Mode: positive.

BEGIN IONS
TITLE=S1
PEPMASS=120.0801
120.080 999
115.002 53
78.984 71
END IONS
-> Composition C8H10N+; not identified further. This scan alone may not settle the call. Observed at 1.0 min.

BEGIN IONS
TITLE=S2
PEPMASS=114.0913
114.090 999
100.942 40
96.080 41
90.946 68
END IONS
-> Ion C6H12NO+, likely [M+H]+ of C6H11NO; structure open. Observed at 1.8 min.

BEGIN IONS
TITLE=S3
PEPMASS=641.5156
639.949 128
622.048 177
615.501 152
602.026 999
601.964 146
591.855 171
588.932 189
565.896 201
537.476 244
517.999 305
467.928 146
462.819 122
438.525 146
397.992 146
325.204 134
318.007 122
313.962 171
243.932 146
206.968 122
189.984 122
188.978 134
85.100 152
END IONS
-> Reads as inorganic or metal-containing ion. Observed at 2.0 min.

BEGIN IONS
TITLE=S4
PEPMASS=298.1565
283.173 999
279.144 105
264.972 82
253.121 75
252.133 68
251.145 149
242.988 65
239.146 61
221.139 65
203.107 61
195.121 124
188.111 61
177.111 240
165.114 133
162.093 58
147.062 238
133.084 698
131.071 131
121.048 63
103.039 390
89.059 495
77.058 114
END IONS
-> Fragments with one fitting formula: 89.059 C4H9O2+. Commonly read as 89.059 (polyethylene glycol unit), though other structures fit. Formula: undetermined. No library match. Observed at 2.4 min.

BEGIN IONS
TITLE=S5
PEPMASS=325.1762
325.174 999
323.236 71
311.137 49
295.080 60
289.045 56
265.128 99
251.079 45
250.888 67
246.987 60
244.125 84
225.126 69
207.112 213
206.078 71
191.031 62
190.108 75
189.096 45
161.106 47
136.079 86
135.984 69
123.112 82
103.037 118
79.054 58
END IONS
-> Tentative composition C16H25N2O5+. This scan alone may not settle the call. Observed at 2.4 min.

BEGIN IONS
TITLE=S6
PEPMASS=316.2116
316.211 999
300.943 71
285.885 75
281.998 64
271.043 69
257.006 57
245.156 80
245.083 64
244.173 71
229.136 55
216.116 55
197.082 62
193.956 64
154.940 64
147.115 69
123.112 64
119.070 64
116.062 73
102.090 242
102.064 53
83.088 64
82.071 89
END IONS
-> Composition C16H30NO5+; not identified further. This scan alone may not settle the call. Observed at 2.5 min.

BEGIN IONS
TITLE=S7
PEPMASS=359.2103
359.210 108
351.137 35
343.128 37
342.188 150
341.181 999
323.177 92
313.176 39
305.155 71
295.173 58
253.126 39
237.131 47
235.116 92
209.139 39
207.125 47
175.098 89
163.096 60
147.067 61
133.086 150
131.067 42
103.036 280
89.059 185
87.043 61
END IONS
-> Likely magnesium adduct ion: MgC17H35O4S+. Observed at 2.5 min.

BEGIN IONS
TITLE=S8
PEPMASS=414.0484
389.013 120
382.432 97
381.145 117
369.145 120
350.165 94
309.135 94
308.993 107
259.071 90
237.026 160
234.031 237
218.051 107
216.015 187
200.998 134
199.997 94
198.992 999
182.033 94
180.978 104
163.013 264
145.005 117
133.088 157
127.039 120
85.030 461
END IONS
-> Likely Sucralose, OCC1OC(OC2(CCl)OC(CCl)C(O)C2O)C(O)C(O)C1Cl or a close isomer (C12H19Cl3O8, [M+NH4]+). Observed at 2.6 min.

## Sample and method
Source: Homo sapiens
Mass spectrometer: maXis impact HD
Method: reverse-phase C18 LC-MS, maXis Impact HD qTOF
Extract: 90% ethanol-water
Material: stool (fecal swab)
Study: American Gut Phase 1 - Metabolomics
Keywords: human, stool, fecal, metabolome
Repository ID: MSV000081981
